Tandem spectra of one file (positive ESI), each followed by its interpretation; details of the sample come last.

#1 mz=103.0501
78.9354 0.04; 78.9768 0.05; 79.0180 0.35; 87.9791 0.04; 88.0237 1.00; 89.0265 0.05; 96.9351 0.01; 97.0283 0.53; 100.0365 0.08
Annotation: Tentative composition C3H7N2O2+. A better scan would help confirm this. Much of the strong signal is not assigned to this ion. Elutes at 354 s.

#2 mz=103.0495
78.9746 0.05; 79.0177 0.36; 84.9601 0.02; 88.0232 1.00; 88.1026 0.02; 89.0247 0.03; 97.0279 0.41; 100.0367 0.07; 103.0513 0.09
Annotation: Tentative composition C3H7N2O2+. A better scan would help confirm this. Much of the strong signal is not assigned to this ion. Elutes at 355 s.

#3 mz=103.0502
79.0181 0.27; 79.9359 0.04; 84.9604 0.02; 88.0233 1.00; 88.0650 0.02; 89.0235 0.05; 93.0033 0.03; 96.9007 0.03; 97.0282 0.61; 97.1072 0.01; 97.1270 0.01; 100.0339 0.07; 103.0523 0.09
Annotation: Tentative composition C3H7N2O2+. A better scan would help confirm this. Much of the strong signal is not assigned to this ion. Elutes at 356 s.

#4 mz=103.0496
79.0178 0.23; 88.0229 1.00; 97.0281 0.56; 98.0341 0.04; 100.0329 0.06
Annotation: Tentative composition C3H7N2O2+. A better scan would help confirm this. Much of the strong signal is not assigned to this ion. Elutes at 358 s.

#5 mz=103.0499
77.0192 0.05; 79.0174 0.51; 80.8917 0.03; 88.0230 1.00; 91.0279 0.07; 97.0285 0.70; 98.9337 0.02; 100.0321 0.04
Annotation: Tentative composition C3H7N2O2+. A better scan would help confirm this. Much of the strong signal is not assigned to this ion. Elutes at 359 s.

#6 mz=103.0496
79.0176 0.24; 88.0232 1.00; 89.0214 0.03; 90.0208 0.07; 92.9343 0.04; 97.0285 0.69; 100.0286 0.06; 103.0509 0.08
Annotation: Tentative composition C3H7N2O2+. A better scan would help confirm this. Much of the strong signal is not assigned to this ion. Elutes at 360 s.

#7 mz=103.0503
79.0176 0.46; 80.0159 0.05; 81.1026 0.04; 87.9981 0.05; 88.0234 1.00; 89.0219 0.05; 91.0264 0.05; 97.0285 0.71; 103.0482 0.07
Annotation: Tentative composition C3H7N2O2+. A better scan would help confirm this. Much of the strong signal is not assigned to this ion. Elutes at 361 s.

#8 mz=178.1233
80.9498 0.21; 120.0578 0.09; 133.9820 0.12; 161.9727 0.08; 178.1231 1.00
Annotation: Tentative composition C11H16NO+. A better scan would help confirm this. Elutes at 362 s.

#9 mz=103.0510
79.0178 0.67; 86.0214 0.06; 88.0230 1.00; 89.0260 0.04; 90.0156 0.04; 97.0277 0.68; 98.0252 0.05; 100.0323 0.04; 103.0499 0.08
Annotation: Tentative composition C3H7N2O2+. Much of the strong signal is not assigned to this ion. Elutes at 363 s.

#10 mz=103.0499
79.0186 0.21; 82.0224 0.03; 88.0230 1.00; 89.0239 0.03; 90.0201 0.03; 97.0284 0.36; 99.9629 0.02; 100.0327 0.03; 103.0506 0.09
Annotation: Tentative composition C3H7N2O2+. A better scan would help confirm this. Much of the strong signal is not assigned to this ion. Elutes at 364 s.

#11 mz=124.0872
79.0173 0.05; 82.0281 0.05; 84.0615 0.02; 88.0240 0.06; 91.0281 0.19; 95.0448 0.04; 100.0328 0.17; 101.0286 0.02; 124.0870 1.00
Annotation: Tentative composition C6H10N3+. A better scan would help confirm this. Elutes at 365 s.

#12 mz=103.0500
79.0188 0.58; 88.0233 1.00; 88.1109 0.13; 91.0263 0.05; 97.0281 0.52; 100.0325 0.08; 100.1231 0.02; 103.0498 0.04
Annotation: Tentative composition C3H7N2O2+. A better scan would help confirm this. Much of the strong signal is not assigned to this ion. Elutes at 367 s.

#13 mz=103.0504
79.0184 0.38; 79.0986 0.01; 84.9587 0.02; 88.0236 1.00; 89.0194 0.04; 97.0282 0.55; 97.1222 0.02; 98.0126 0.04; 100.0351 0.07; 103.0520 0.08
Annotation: Tentative composition C3H7N2O2+. Much of the strong signal is not assigned to this ion. Elutes at 369 s.

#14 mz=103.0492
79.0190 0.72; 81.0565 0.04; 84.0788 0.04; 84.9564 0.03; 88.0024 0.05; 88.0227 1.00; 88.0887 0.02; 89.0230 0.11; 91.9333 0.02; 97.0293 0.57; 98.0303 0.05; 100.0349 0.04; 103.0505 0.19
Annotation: Tentative composition C3H7N2O2+. A better scan would help confirm this. Much of the strong signal is not assigned to this ion. Elutes at 370 s.

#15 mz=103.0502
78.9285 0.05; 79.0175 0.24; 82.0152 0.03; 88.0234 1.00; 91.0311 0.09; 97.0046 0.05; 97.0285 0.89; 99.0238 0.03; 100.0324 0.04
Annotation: Tentative composition C3H7N2O2+. A better scan would help confirm this. Much of the strong signal is not assigned to this ion. Elutes at 371 s.

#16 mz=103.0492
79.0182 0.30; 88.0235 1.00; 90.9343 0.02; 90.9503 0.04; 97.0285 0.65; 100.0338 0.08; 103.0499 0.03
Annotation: Tentative composition C3H7N2O2+. A better scan would help confirm this. Much of the strong signal is not assigned to this ion. Elutes at 373 s.

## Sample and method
Species: Mus musculus
Instrument: maXis
Sample metadata: health: autism spectrum disorder model
Data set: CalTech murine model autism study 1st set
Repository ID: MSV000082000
